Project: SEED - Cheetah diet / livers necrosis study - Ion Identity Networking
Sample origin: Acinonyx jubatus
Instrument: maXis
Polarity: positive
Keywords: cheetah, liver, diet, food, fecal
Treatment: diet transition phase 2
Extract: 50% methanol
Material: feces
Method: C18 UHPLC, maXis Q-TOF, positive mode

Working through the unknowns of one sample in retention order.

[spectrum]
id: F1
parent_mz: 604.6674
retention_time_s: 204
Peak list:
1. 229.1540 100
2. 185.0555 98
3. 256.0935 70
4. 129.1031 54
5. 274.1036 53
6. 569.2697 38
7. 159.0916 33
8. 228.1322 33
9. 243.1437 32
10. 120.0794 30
Low-mass fragments fit 159.0916 C10H11N2+.

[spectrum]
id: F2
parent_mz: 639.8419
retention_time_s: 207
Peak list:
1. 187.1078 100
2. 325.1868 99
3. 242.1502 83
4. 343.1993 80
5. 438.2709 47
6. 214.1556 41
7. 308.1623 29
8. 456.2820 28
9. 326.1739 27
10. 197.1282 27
No annotation.

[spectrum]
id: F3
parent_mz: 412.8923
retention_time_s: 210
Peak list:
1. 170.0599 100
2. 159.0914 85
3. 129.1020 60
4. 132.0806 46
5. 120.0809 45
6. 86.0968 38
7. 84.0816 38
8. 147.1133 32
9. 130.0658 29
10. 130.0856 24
Low-mass fragments fit 159.0914 C10H11N2+, 147.1133 C6H15N2O2+, 132.0806 C9H10N+, 129.1020 C6H13N2O+, 120.0809 C8H10N+, 86.0968 C5H12N+.

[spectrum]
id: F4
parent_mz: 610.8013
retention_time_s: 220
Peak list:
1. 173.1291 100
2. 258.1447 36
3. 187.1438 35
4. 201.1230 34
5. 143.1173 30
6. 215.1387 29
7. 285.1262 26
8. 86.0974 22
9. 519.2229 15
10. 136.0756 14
Low-mass fragments fit 136.0756 C8H10NO+.

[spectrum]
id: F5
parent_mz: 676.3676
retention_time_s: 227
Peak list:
1. 272.1601 100 (C12H22N3O4+)
2. 205.0980 33 (C11H13N2O2+)
3. 306.1445 31 (C15H20N3O4+)
4. 371.2282 24
5. 159.0793 22 (C9H9N3+•)
6. 86.0966 20 (C5H12N+)
7. 343.2328 16 (C14H29N7O3+•)
8. 405.2150 13
9. 247.1434 11 (C14H19N2O2+)
10. 472.2731 11 (C16H38N7O9+)
Ion formula probably C32H50N7O9+.

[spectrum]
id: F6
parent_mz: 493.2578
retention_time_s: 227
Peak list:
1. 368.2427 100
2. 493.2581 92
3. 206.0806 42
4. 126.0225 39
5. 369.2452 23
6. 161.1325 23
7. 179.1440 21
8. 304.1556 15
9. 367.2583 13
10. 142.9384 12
Low-mass fragments fit 161.1325 C12H17+.

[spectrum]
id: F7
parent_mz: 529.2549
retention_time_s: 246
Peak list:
1. 148.0037 100
2. 529.2554 55 (precursor)
3. 345.1667 29
4. 470.1803 22 (C20H33NNaO8S+ (C3H9N lost))
5. 368.1479 22
6. 400.1753 12 (C17H31NNaO6S+)
7. 471.1792 11
8. 260.1623 10 (C14H23NNaO2+)
9. 144.1023 10 (C7H14NO2+)
10. 261.1628 8
Ion formula probably C23H42N2NaO8S+.

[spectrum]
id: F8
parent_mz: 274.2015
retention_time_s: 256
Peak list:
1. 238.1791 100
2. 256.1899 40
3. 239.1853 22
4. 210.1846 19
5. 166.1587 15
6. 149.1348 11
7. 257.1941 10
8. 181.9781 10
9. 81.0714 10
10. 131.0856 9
Composition C14H28NO4+; not identified further.

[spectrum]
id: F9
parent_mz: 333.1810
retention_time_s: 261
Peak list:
1. 257.1659 100
2. 245.1277 60 (C14H17N2O2+ (C4H8O2 lost))
3. 243.1501 46 (C15H19N2O+ (C3H6O3 lost))
4. 302.1624 44 (C17H22N2O3+•)
5. 260.1510 30 (C15H20N2O2+•)
6. 258.1658 21
7. 301.1537 20 (C17H21N2O3+ (CH4O lost))
8. 287.1390 18 (C16H19N2O3+ (C2H6O lost))
9. 227.1176 18 (C14H15N2O+)
10. 229.1331 17 (C14H17N2O+)
Likely formula C18H24N2O4 ([M+H]+, ion C18H25N2O4+).

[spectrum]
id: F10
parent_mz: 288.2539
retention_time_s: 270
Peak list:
1. 252.2321 100 (C16H30NO+ (2 H2O lost))
2. 270.2429 31 (C16H32NO2+ (H2O lost))
3. 253.2318 18
4. 224.2399 11
5. 111.1176 8 (C8H15+)
6. 93.0721 7
7. 161.1302 7
8. 105.0702 6 (C8H9+)
9. 121.0124 6
10. 271.2422 5
Likely formula C16H33NO3 ([M+H]+, ion C16H34NO3+). This scan alone may not settle the call.

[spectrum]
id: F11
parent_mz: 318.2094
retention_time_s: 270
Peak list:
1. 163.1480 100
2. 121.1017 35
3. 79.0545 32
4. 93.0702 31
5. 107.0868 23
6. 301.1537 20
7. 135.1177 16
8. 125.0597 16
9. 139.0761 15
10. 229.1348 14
Low-mass fragments fit 93.0702 C7H9+, 79.0545 C6H7+.

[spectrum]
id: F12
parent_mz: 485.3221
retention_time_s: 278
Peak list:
1. 485.3197 100 (precursor)
2. 249.1855 42 (C16H25O2+)
3. 85.0282 24 (C4H5O2+)
4. 121.1003 18 (C9H13+)
5. 135.1167 16 (C10H15+)
6. 147.1163 13 (C11H15+)
7. 144.1005 10
8. 231.1744 9 (C16H23O+)
9. 351.2131 9 (C15H31N2O7+)
10. 250.1908 8
Ion formula probably C25H45N2O7+. Another ion of the same compound would help confirm this.

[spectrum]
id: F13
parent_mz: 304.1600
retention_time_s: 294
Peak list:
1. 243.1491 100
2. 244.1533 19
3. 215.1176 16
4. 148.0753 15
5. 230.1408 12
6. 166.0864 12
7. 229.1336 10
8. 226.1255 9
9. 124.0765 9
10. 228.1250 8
Unassigned.

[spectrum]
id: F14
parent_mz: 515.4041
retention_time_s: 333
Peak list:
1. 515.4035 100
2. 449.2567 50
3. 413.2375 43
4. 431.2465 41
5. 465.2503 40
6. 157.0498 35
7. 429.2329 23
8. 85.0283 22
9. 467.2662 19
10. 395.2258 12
Low-mass fragments fit 157.0498 C7H9O4+, 85.0283 C4H5O2+.

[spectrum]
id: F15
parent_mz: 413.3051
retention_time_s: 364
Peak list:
1. 357.2799 100 (C24H37O2+ (C3H4O lost))
2. 147.1176 35 (C11H15+)
3. 358.2809 22
4. 395.2218 20
5. 135.1165 17 (C10H15+)
6. 215.1798 14 (C16H23+)
7. 161.1333 14 (C12H17+)
8. 121.1029 13
9. 189.1636 12 (C14H21+)
10. 175.1475 12 (C13H19+)
Composition C27H41O3+; not identified further. Likely class: Steroids and steroid derivatives. This scan alone may not settle the call.

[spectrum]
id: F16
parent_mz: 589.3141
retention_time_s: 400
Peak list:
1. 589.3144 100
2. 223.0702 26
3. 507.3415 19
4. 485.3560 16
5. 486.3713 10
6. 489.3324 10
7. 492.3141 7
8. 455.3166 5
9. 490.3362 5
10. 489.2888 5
Ion formula probably C34H46NaO7+. Another ion of the same compound would help confirm this.
